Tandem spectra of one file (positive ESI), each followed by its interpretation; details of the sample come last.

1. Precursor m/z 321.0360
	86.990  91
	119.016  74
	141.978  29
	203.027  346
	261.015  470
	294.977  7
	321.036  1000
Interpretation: Tentatively COC(=O)C1CSC(c2csc(-c3ccccc3O)n2)=N1 (C14H12N2O3S2, [M+H]+). Confidence 0.51. Elutes at 717 s.
Peak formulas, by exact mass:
86.990 = C3H3OS+
119.016 = C4H7O2S+
141.978 = C5H4NS2+ loss of C9H9NO3
203.027 = C10H7N2OS+ loss of C4H6O2S
261.015 = C12H9N2OS2+ loss of C2H4O2
321.036 = C14H13N2O3S2+ precursor
Candidates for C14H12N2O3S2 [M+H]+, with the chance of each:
COC(=O)C1CSC(c2csc(-c3ccccc3O)n2)=N1: 0.51
COC(=O)C1CSC(C=Cc2nc3ccc(O)cc3s2)=N1: 0.05
something else: 0.44

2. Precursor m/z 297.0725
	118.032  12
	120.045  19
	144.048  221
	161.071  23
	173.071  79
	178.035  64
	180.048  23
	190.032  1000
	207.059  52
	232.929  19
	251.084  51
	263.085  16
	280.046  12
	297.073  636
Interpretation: Likely OCC1CSC(C2CSC(c3ccccc3O)=N2)N1 (C13H16N2O2S2, [M+H]+). Confidence 0.78. Elutes at 486 s.
Peak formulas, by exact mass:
144.048 = C6H10NOS+ loss of C7H7NOS
173.071 = C10H9N2O+ loss of C3H8OS2
178.035 = C6H12NOS2+ loss of C7H5NO
190.032 = C10H8NOS+ loss of C3H9NOS
207.059 = C10H11N2OS+ loss of C3H6OS
251.084 = C12H15N2O2S+ loss of CH2S
297.073 = C13H17N2O2S2+ precursor
Candidates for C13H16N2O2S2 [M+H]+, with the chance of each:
OCC1CSC(C2CSC(c3ccccc3O)=N2)N1: 0.78
something else: 0.22

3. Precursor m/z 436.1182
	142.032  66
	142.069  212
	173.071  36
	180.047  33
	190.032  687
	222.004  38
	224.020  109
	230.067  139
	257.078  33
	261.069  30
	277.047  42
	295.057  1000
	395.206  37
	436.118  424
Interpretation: C20H26N3O2S3+; most likely C20H25N3O2S3 as [M+H]+. No structure assigned. Confidence 0.73. Elutes at 724 s.
Peak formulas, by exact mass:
142.032 = C6H8NOS+
142.069 = C7H12NS+
190.032 = C10H8NOS+
224.020 = C10H10NOS2+
230.067 = C10H16NOS2+
277.047 = C13H13N2OS2+ loss of C7H13NOS
295.057 = C13H15N2O2S2+ loss of C7H11NS
436.118 = C20H26N3O2S3+ precursor
Candidates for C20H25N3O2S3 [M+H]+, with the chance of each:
C=CC1(C)CSC(CC(O)C2CSC(C3CSC(c4ccccc4O)=N3)N2)=N1 (in silico): 0.13
C=C1CSC(C(C)(C)C(O)C2CSC(C3CSC(c4ccccc4O)=N3)N2)=N1 (in silico): 0.05
something else: 0.82

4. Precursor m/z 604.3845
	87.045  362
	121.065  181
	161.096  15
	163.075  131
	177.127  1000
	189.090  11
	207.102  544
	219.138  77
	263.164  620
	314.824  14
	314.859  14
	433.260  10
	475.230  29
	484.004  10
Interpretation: Tentatively Cc1cc(CCC(=O)OCCOCCOCCOC(=O)CCc2cc(C)c(O)c(C(C)(C)C)c2)cc(C(C)(C)C)c1O (C34H50O8, [M+NH4]+). Confidence 0.67. Elutes at 810 s.
Peak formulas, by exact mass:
87.045 = C4H7O2+
121.065 = C8H9O+
163.075 = C10H11O2+
177.127 = C12H17O+
207.102 = C12H15O3+
219.138 = C14H19O2+
263.164 = C16H23O3+
Candidates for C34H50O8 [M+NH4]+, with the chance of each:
Cc1cc(CCC(=O)OCCOCCOCCOC(=O)CCc2cc(C)c(O)c(C(C)(C)C)c2)cc(C(C)(C)C)c1O: 0.67
something else: 0.33

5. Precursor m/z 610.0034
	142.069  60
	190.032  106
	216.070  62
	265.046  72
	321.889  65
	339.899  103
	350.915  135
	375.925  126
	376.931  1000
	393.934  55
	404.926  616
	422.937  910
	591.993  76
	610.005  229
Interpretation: Likely inorganic or metal-containing ion. Confidence 0.80. Elutes at 737 s.

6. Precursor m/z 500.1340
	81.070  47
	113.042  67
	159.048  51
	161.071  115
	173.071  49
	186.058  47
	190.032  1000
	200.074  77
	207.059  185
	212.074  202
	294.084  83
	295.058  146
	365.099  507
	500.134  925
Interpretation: C21H30N3O5S3+; most likely C21H29N3O5S3 as [M+H]+. No structure assigned. Confidence 0.75. Elutes at 665 s.
Peak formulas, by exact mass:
81.070 = C6H9+
113.042 = C6H9S+
159.048 = C7H11O2S+
161.071 = C9H9N2O+
173.071 = C10H9N2O+
186.058 = C8H12NO2S+
190.032 = C10H8NOS+
200.074 = C9H14NO2S+
207.059 = C10H11N2OS+
212.074 = C10H14NO2S+
294.084 = C11H20NO4S2+
295.058 = C13H15N2O2S2+
365.099 = C17H21N2O3S2+ loss of C4H9NO2S
500.134 = C21H30N3O5S3+ precursor

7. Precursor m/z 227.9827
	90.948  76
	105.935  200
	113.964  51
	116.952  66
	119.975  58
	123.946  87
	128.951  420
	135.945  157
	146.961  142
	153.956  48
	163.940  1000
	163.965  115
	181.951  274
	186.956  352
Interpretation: Likely inorganic or metal-containing ion. Confidence 0.80. Elutes at 931 s.

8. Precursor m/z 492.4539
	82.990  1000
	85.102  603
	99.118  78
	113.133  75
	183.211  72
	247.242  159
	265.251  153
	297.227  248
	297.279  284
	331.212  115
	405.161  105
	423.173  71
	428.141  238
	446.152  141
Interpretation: By mass alone: 113.133 C8H17+, 99.118 C7H15+, 85.102 C6H13+. No confident formula. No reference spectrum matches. Elutes at 909 s.

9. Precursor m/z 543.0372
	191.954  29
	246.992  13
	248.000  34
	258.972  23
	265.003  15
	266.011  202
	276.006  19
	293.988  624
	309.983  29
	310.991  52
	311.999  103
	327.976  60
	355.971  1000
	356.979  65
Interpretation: Likely inorganic or metal-containing ion. Confidence 0.80. Elutes at 477 s.

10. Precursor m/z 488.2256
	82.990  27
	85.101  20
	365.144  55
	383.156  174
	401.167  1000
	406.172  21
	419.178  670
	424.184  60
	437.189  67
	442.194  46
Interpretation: Candidate ion formulas, none certain: C19H39NO11P+ (score 0.27, explains 87%). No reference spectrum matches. Elutes at 910 s.

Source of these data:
Mass spectrometer: Q Exactive
Material: siderophore standard mixture
Setting: pH 2
Treatment: no metal added
Run type: standard
Dose: 0
Project: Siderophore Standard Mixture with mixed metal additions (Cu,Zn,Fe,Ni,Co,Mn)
Keywords: metal addition, siderophore, ionophore, copper, iron, zinc
Accession: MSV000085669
